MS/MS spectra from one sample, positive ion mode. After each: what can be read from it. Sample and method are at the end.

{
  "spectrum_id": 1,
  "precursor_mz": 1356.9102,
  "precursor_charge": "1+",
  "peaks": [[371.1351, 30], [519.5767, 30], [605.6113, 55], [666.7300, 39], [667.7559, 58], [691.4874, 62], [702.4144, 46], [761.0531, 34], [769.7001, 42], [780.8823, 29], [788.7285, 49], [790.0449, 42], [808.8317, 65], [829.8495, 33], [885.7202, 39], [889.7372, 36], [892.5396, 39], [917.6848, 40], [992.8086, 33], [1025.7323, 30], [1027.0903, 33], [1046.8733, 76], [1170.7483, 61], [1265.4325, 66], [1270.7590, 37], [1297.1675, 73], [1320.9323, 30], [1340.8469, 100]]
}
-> Best ion formula, uncertain: C68H130N3O23+. Another ion of the same compound would help confirm this. Much of the strong signal is not assigned to this ion. RT 60.6 min.

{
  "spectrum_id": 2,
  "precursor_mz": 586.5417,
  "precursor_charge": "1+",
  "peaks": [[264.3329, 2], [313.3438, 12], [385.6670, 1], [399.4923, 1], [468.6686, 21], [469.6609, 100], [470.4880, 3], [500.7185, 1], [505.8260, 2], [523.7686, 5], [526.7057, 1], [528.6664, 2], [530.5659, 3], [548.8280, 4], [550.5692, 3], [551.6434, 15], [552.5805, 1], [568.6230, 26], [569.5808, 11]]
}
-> Best ion formula, uncertain: C35H72NO5+. A better scan would help confirm this. Much of the strong signal is not assigned to this ion. RT 60.7 min.

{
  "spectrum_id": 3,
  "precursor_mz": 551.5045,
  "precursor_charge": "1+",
  "peaks": [[93.0699, 1], [95.0857, 42, "C7H11+"], [97.1013, 14, "C7H13+"], [99.0807, 1], [99.1170, 1], [109.1013, 31, "C8H13+"], [111.1170, 5, "C8H15+"], [113.1326, 1], [123.1169, 19, "C9H15+"], [125.1325, 3, "C9H17+"], [137.1325, 9, "C10H17+"], [139.1484, 1], [151.1481, 4, "C11H19+"], [165.1639, 3, "C12H21+"], [179.1794, 1], [211.2056, 1], [221.2263, 5, "C16H29+"], [239.2370, 28, "C16H31O+"], [257.2482, 1], [383.1405, 2], [439.2036, 10], [495.2658, 23], [551.5039, 100, "C35H67O4+ precursor"]]
}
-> Ion formula C35H67O4+; adduct and structure open. RT 60.7 min.

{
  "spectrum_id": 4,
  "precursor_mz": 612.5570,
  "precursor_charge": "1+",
  "peaks": [[149.0448, 20, "C5H9O5+"], [221.0838, 23], [239.0947, 20], [264.2684, 36, "C18H34N+"], [268.2993, 19, "C18H38N+"], [285.0098, 21], [287.0062, 21], [296.3310, 31, "C20H42N+"], [299.0612, 17], [324.3624, 37, "C22H46N+"], [352.3931, 24, "C24H50N+"], [355.0696, 60], [356.0699, 37], [357.0673, 100], [402.9818, 14], [412.4145, 19, "C26H54NO2+"], [426.4312, 26, "C27H56NO2+ (loss of C10H18O3)"], [440.4456, 20, "C28H58NO2+ (loss of C9H16O3)"], [454.4620, 36, "C29H60NO2+ (loss of C8H14O3)"], [468.4779, 23, "C30H62NO2+ (loss of C7H12O3)"], [482.4928, 22, "C31H64NO2+ (loss of C6H10O3)"], [496.5091, 23, "C32H66NO2+ (loss of C5H8O3)"], [510.5233, 26, "C33H68NO2+ (loss of C4H6O3)"], [524.5391, 26, "C34H70NO2+ (loss of C3H4O3)"], [538.5544, 33, "C35H72NO2+ (loss of C2H2O3)"], [552.5703, 41], [566.5872, 42], [594.6190, 47]]
}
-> Best ion formula, uncertain: C37H74NO5+. A better scan would help confirm this. RT 60.9 min.

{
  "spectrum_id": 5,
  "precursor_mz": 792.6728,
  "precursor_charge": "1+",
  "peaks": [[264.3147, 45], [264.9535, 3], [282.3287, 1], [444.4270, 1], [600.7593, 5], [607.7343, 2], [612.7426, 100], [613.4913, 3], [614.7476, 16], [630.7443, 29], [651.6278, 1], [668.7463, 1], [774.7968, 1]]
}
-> Ion formula C48H90NO7+; adduct and structure open. A better scan would help confirm this. Much of the strong signal is not assigned to this ion. RT 61.0 min.

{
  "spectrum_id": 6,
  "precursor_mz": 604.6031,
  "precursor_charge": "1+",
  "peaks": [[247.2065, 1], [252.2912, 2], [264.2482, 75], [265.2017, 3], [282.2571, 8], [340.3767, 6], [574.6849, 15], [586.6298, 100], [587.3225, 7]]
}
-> Ion formula C40H78NO2+; adduct and structure open. A better scan would help confirm this. Much of the strong signal is not assigned to this ion. RT 61.1 min.

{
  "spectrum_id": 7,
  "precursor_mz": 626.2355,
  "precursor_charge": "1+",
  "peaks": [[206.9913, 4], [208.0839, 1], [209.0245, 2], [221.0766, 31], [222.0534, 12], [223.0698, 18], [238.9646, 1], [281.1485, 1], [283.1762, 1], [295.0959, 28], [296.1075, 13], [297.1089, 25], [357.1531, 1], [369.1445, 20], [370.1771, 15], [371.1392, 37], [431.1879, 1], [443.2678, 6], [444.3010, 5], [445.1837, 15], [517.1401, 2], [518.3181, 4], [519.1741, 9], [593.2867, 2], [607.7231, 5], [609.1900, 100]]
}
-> Reads as siloxane background ion. A better scan would help confirm this. RT 61.2 min.

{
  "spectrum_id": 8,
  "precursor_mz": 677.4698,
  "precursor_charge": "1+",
  "peaks": [[327.0783, 9], [383.1409, 33, "C22H24O4P+"], [439.2038, 43, "C26H32O4P+"], [453.2194, 11, "C27H34O4P+"], [495.2665, 1], [509.2815, 60, "C31H42O4P+ (loss of C12H24)"], [565.3445, 100, "C35H50O4P+ (loss of C8H16)"], [621.4069, 4, "C39H58O4P+ (loss of C4H8)"]]
}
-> Best ion formula, uncertain: C43H66O4P+. RT 61.2 min.

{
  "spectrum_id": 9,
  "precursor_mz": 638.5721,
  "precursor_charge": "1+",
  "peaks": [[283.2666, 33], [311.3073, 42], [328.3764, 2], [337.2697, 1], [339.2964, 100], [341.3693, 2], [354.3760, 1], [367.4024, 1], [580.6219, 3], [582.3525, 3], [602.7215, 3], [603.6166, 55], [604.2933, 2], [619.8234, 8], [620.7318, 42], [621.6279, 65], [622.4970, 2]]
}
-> Best ion formula, uncertain: C39H76NO5+. A better scan would help confirm this. Much of the strong signal is not assigned to this ion. RT 61.3 min.

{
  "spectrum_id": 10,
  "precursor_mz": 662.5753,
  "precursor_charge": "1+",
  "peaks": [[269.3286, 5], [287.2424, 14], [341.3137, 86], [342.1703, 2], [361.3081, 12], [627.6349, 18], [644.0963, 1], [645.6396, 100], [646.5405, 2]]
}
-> Ion formula C41H76NO5+; adduct and structure open. A better scan would help confirm this. Much of the strong signal is not assigned to this ion. RT 61.4 min.

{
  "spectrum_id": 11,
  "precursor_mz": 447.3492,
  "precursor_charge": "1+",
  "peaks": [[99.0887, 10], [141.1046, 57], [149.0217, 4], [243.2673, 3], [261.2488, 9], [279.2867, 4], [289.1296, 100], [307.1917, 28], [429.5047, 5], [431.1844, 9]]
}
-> Ion formula C28H47O4+; adduct and structure open. A better scan would help confirm this. Much of the strong signal is not assigned to this ion. RT 61.4 min.

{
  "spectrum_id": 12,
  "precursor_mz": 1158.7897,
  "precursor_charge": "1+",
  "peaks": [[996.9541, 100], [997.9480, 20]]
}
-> Best ion formula, uncertain: C60H113NNaO18+. A better scan would help confirm this. RT 61.4 min.

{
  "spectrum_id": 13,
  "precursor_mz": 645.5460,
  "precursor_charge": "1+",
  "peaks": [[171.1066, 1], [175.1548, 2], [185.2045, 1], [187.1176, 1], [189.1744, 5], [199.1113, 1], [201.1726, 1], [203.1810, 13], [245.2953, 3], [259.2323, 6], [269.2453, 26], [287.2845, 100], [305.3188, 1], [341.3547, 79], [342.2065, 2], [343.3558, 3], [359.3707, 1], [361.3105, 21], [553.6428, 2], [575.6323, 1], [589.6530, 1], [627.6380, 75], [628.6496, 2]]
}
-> Ion formula C41H73O5+; adduct and structure open. A better scan would help confirm this. Much of the strong signal is not assigned to this ion. RT 61.5 min.

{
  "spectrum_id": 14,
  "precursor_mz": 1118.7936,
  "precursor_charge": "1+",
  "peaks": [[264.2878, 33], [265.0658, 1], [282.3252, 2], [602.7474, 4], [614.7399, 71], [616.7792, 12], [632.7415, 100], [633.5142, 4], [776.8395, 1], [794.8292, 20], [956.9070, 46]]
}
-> Ion formula C60H112NO17+; adduct and structure open. A better scan would help confirm this. Much of the strong signal is not assigned to this ion. RT 61.5 min.

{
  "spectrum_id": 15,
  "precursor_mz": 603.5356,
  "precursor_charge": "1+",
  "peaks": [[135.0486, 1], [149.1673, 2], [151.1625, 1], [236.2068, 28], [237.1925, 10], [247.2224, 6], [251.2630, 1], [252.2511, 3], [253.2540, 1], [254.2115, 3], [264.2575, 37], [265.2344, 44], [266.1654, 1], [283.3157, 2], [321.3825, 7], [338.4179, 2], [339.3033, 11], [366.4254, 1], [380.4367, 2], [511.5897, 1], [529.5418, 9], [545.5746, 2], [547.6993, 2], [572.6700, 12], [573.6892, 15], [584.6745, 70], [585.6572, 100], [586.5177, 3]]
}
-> Best ion formula, uncertain: C39H71O4+. Much of the strong signal is not assigned to this ion. RT 61.5 min.

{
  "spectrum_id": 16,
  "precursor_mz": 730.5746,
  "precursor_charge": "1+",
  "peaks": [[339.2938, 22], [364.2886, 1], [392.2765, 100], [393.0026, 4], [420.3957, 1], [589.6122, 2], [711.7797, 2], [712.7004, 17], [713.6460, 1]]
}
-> Ion formula C41H81NO7P+; adduct and structure open. RT 61.6 min.

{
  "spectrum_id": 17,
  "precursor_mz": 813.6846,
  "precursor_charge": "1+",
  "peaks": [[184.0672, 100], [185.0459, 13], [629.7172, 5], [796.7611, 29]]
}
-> Best ion formula, uncertain: C47H94N2O6P+. A better scan would help confirm this. RT 61.7 min.

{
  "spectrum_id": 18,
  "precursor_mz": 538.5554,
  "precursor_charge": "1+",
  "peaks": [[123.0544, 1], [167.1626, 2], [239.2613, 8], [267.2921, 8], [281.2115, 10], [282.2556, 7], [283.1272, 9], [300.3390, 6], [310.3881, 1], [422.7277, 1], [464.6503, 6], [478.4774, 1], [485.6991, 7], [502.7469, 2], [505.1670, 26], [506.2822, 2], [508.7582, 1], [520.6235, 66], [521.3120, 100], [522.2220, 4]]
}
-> Best ion formula, uncertain: C35H72NO2+. A better scan would help confirm this. Much of the strong signal is not assigned to this ion. RT 61.8 min.

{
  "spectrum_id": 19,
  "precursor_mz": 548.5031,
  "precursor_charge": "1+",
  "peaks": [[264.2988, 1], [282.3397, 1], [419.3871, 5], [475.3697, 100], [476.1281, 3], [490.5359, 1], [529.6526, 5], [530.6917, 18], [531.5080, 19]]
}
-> Best ion formula, uncertain: C35H66NO3+. A better scan would help confirm this. Much of the strong signal is not assigned to this ion. RT 61.8 min.

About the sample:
Source: Homo sapiens
Mass spectrometer: LTQ Orbitrap Velos
Preparation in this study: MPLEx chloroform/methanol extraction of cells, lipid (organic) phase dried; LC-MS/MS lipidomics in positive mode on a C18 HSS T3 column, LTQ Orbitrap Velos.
Time: 12 h
Method: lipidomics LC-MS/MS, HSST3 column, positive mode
Material: primary lung fibroblasts
Treatment: mock infection (control)
Study: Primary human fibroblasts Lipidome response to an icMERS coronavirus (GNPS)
